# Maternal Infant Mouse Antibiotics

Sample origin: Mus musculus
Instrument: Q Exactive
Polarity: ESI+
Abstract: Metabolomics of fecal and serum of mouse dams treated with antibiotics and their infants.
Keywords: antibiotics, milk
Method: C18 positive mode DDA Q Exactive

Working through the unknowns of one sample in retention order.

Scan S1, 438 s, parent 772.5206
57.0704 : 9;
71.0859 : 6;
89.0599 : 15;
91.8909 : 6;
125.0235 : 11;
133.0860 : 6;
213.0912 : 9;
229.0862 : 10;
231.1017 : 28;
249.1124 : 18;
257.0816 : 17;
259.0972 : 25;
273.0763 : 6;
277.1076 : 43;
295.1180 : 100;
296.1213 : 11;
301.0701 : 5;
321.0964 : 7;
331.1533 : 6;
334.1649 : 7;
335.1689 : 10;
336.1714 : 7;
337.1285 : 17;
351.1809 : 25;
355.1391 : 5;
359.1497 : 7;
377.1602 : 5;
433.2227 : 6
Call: Low-mass fragments fit 133.0860 C6H13O3+, 125.0235 C6H5O3+, 89.0599 C4H9O2+, 71.0859 C5H11+, 57.0704 C4H9+. No formula scored well. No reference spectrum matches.

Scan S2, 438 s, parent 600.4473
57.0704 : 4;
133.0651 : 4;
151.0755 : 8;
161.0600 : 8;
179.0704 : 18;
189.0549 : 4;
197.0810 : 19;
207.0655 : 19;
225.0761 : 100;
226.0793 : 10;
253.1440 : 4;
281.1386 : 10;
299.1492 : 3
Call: Ion C33H62NO8+, likely [M+NH4]+ of C33H58O8; structure open. Class: Carboxylic acids and derivatives. Confidence 0.82.
Fragment ions: 133.0651 C9H9O+; 151.0755 C9H11O2+; 161.0600 C10H9O2+; 179.0704 C10H11O3+; 197.0810 C10H13O4+; 207.0655 C11H11O4+; 225.0761 C11H13O5+; 253.1440 C14H21O4+; 281.1386 C15H21O5+

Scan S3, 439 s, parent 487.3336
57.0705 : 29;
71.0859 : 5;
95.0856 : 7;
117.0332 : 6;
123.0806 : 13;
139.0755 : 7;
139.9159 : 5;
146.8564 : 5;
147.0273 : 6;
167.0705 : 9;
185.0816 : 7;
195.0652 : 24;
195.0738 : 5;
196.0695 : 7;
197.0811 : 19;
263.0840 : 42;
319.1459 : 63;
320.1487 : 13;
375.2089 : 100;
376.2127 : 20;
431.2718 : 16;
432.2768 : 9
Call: Ion C30H48O3P+, likely [M+H]+ of C30H47O3P; structure open. Class: Benzene and substituted derivatives. A better scan would help confirm this. Confidence 0.75.
Candidates for C30H47O3P [M+H]+, with the chance of each: 10% CCP(=O)(Oc1ccc(C(C)(C)C)cc1C(C)(C)C)Oc1ccc(C(C)(C)C)cc1C(C)(C)C (in silico); 4% bis(2,4-ditert-butylphenyl) ethyl phosphite, CCOP(Oc1ccc(C(C)(C)C)cc1C(C)(C)C)Oc1ccc(C(C)(C)C)cc1C(C)(C)C; 3% bis(2,4-ditert-butyl-6-methylphenyl) hydrogen phosphite, Cc1cc(C(C)(C)C)cc(C(C)(C)C)c1OP(O)Oc1c(C)cc(C(C)(C)C)cc1C(C)(C)C; 83% not listed
Fragment ions: 57.0705 C4H9+; 71.0859 C5H11+; 95.0856 C7H11+; 263.0840 C14H16O3P+; 319.1459 C18H24O3P+; 375.2089 C22H32O3P+; 431.2718 C26H40O3P+ loss of C4H8

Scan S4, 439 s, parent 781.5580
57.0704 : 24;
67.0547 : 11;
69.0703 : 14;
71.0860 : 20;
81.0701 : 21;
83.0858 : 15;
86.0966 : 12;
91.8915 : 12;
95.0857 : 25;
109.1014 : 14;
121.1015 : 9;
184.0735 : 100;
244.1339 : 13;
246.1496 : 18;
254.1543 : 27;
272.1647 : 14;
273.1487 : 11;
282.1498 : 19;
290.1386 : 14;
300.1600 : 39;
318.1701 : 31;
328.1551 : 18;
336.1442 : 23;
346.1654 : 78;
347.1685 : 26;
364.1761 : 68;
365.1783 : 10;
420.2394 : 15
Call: Low-mass fragments fit 121.1015 C9H13+, 109.1014 C8H13+, 95.0857 C7H11+, 86.0966 C5H12N+, 83.0858 C6H11+, 81.0701 C6H9+, 71.0860 C5H11+, 69.0703 C5H9+, 67.0547 C5H7+, 57.0704 C4H9+. No formula scored well. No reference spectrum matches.

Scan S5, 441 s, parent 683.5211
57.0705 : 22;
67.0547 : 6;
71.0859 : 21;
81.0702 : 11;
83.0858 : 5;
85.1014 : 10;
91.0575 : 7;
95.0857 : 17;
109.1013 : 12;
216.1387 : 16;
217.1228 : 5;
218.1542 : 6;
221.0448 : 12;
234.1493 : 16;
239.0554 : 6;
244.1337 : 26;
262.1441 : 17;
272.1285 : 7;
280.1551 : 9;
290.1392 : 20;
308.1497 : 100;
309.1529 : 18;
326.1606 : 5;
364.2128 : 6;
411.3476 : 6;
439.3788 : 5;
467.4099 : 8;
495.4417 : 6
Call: Tentative composition C38H71N2O8+. Confidence 0.59.
Fragment ions: 57.0705 C4H9+; 67.0547 C5H7+; 71.0859 C5H11+; 81.0702 C6H9+; 83.0858 C6H11+; 85.1014 C6H13+; 95.0857 C7H11+; 109.1013 C8H13+; 216.1387 C14H18NO+; 217.1228 C14H17O2+; 218.1542 C14H20NO+; 221.0448 C11H9O5+; 234.1493 C14H20NO2+; 239.0554 C11H11O6+; 244.1337 C15H18NO2+; 262.1441 C15H20NO3+; 272.1285 C16H18NO3+; 280.1551 C15H22NO4+; 290.1392 C16H20NO4+; 308.1497 C16H22NO5+; 326.1606 C16H24NO6+; 364.2128 C20H30NO5+; 411.3476 C25H47O4+; 439.3788 C27H51O4+; 467.4099 C29H55O4+; 495.4417 C31H59O4+

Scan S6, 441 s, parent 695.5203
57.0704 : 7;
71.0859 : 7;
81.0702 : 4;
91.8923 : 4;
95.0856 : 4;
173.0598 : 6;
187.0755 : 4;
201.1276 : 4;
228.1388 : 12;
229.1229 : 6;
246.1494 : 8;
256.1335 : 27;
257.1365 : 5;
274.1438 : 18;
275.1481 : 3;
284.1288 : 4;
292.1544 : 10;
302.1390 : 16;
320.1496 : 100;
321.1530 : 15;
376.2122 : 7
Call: Low-mass fragments fit 71.0859 C5H11+, 57.0704 C4H9+. No formula scored well. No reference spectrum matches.

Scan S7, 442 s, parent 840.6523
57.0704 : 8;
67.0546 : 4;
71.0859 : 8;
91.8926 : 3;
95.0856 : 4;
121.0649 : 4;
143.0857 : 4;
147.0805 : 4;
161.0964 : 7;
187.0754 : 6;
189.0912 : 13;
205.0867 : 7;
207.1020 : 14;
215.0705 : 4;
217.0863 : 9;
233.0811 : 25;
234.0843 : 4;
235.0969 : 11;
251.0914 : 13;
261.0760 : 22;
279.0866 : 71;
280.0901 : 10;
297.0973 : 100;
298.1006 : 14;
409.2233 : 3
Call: Low-mass fragments fit 71.0859 C5H11+, 57.0704 C4H9+. No formula scored well. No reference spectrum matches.

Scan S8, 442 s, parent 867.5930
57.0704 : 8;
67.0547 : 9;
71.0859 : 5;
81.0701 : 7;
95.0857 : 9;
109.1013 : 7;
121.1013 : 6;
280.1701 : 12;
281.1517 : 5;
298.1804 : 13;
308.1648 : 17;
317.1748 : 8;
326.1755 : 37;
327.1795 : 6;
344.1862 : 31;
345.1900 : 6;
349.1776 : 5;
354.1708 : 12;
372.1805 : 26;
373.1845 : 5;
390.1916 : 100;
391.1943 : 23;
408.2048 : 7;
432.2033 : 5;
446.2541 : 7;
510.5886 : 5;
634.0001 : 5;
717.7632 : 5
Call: Low-mass fragments fit 121.1013 C9H13+, 109.1013 C8H13+, 95.0857 C7H11+, 81.0701 C6H9+, 71.0859 C5H11+, 67.0547 C5H7+, 57.0704 C4H9+. No formula scored well. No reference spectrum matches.

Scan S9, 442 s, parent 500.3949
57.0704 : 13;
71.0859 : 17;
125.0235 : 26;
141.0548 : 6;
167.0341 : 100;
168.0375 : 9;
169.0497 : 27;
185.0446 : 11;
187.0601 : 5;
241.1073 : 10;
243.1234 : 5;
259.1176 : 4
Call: Ion C28H54NO6+, likely [M+NH4]+ of C28H50O6; structure open. A better scan would help confirm this. Confidence 0.79.
Fragment ions: 57.0704 C4H9+; 71.0859 C5H11+; 125.0235 C6H5O3+; 141.0548 C7H9O3+; 167.0341 C8H7O4+; 169.0497 C8H9O4+; 185.0446 C8H9O5+; 187.0601 C8H11O5+; 241.1073 C12H17O5+; 243.1234 C12H19O5+

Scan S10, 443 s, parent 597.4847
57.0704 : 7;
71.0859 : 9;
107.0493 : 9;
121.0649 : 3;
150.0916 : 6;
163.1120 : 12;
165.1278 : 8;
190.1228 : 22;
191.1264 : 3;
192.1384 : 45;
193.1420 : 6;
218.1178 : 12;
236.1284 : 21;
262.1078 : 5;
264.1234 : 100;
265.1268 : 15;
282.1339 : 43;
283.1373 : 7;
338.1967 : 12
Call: Low-mass fragments fit 165.1278 C11H17O+, 163.1120 C11H15O+, 150.0916 C9H12NO+, 107.0493 C7H7O+, 71.0859 C5H11+, 57.0704 C4H9+. No formula scored well. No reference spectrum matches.

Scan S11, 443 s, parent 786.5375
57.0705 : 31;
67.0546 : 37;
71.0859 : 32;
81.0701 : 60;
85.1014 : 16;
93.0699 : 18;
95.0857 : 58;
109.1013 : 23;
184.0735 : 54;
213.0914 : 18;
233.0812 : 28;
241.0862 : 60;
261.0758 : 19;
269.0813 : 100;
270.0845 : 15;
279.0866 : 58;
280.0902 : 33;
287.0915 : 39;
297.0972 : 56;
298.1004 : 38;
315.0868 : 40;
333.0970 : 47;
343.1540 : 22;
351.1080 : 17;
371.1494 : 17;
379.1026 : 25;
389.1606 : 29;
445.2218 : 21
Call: Low-mass fragments fit 109.1013 C8H13+, 95.0857 C7H11+, 93.0699 C7H9+, 85.1014 C6H13+, 81.0701 C6H9+, 71.0859 C5H11+, 67.0546 C5H7+, 57.0705 C4H9+. No formula scored well. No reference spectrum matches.

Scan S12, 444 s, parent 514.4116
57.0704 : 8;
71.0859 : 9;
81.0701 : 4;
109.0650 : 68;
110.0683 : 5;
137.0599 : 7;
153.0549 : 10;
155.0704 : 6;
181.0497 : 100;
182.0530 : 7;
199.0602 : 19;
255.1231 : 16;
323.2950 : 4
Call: Low-mass fragments fit 155.0704 C8H11O3+, 153.0549 C8H9O3+, 137.0599 C8H9O2+, 109.0650 C7H9O+, 71.0859 C5H11+, 57.0704 C4H9+. No formula scored well. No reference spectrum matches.

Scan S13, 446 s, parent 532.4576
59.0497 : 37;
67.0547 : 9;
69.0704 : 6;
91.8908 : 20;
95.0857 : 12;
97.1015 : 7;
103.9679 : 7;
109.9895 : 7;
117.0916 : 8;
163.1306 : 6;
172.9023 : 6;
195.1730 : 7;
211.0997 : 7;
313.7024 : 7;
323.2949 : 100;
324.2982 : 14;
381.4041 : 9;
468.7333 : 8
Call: Low-mass fragments fit 117.0916 C6H13O2+, 97.1015 C7H13+, 95.0857 C7H11+, 69.0704 C5H9+, 67.0547 C5H7+, 59.0497 C3H7O+. Formula candidates: C30H62NO6+ 0.39. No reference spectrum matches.

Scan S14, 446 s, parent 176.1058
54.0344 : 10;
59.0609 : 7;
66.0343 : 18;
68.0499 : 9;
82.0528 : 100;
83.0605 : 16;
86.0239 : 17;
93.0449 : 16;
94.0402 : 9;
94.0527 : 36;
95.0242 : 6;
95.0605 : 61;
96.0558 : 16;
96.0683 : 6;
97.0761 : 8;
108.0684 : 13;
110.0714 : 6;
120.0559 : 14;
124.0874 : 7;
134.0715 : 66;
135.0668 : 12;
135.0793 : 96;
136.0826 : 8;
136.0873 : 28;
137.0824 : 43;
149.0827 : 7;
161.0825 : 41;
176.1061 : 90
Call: Low-mass fragments fit 161.0825 C8H9N4+, 149.0827 C7H9N4+, 137.0824 C6H9N4+, 136.0873 C7H10N3+, 135.0668 C6H7N4+, 134.0715 C7H8N3+, 120.0559 C6H6N3+, 110.0714 C5H8N3+, 68.0499 C4H6N+, 66.0343 C4H4N+. No formula scored well. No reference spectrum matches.

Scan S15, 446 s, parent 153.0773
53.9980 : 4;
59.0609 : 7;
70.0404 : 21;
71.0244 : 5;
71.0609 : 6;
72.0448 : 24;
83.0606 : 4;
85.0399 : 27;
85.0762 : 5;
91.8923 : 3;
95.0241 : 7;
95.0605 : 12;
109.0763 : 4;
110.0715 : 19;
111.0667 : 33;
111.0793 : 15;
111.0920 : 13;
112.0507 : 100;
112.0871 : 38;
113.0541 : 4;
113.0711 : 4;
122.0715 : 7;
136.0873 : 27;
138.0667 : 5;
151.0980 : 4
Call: Tentative composition C6H9N4O+. Confidence 0.85.
Fragment ions: 53.9980 C2NO+ loss of C4H9N3; 59.0609 C2H7N2+ loss of C4H2N2O; 71.0244 C2H3N2O+ loss of C4H6N2; 71.0609 C3H7N2+ loss of C3H2N2O; 72.0448 C3H6NO+ loss of C3H3N3; 85.0399 C3H5N2O+ loss of C3H4N2; 85.0762 C4H9N2+ loss of C2N2O; 95.0241 C4H3N2O+ loss of C2H6N2; 95.0605 C5H7N2+ loss of CH2N2O; 110.0715 C5H8N3+ loss of HNCO; 111.0667 C4H7N4+ loss of C2H2O; 112.0507 C4H6N3O+ loss of C2H3N

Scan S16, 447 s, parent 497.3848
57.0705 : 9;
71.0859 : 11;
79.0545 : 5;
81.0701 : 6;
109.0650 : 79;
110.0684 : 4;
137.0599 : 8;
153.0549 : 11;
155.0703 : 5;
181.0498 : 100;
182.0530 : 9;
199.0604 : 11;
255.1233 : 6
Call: Tentative composition C29H53O6+. Confidence 0.62.
Candidates for C29H52O6 [M+H]+, with the chance of each: 4% 2,3-bis(decoxycarbonyl)cyclohexane-1-carboxylic acid, CCCCCCCCCCOC(=O)C1CCCC(C(=O)O)C1C(=O)OCCCCCCCCCC; 4% CC(C)CCCCCCCOC(=O)C1CCCC(C(=O)O)C1C(=O)OCCCCCCCC(C)C; 4% 2,6-bis(decoxycarbonyl)cyclohexane-1-carboxylic acid, CCCCCCCCCCOC(=O)C1CCCC(C(=O)OCCCCCCCCCC)C1C(=O)O; 4% CC(C)CCCCCCCOC(=O)C1CCC(C(=O)O)CC1C(=O)OCCCCCCCC(C)C; 84% not listed
Fragment ions: 57.0705 C4H9+; 71.0859 C5H11+; 79.0545 C6H7+; 81.0701 C6H9+; 109.0650 C7H9O+; 137.0599 C8H9O2+; 153.0549 C8H9O3+; 155.0703 C8H11O3+; 181.0498 C9H9O4+; 199.0604 C9H11O5+; 255.1233 C13H19O5+

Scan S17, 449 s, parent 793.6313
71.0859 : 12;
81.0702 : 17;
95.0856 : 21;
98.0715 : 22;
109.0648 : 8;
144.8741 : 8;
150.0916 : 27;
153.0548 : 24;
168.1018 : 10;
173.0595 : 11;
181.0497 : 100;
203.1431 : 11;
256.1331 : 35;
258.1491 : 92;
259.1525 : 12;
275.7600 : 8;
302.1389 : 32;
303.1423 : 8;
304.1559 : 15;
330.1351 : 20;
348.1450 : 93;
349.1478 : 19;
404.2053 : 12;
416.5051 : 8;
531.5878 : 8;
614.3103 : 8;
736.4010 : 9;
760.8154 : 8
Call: Tentative composition C49H86NaO6+. This ion alone may not settle the call.

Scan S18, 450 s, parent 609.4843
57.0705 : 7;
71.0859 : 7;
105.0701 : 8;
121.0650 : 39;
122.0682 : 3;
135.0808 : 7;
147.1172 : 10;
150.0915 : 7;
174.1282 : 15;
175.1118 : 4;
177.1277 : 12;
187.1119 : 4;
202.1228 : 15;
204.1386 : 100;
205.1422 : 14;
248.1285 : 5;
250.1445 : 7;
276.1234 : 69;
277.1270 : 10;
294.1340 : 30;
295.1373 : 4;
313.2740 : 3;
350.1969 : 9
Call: Low-mass fragments fit 174.1282 C12H16N+, 150.0915 C9H12NO+, 147.1172 C11H15+, 135.0808 C9H11O+, 121.0650 C8H9O+, 105.0701 C8H9+, 71.0859 C5H11+, 57.0705 C4H9+. No formula scored well. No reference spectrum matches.

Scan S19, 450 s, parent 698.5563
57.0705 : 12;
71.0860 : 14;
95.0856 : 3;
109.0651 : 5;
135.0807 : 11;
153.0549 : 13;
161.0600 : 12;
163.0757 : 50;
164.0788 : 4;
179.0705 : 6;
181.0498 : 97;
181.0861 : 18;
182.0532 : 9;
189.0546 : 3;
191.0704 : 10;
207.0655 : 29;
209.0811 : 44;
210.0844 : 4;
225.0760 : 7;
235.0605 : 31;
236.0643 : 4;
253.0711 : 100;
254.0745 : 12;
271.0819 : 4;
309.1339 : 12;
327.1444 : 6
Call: Low-mass fragments fit 153.0549 C8H9O3+, 135.0807 C9H11O+, 109.0651 C7H9O+, 71.0860 C5H11+, 57.0705 C4H9+. No formula scored well. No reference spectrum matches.
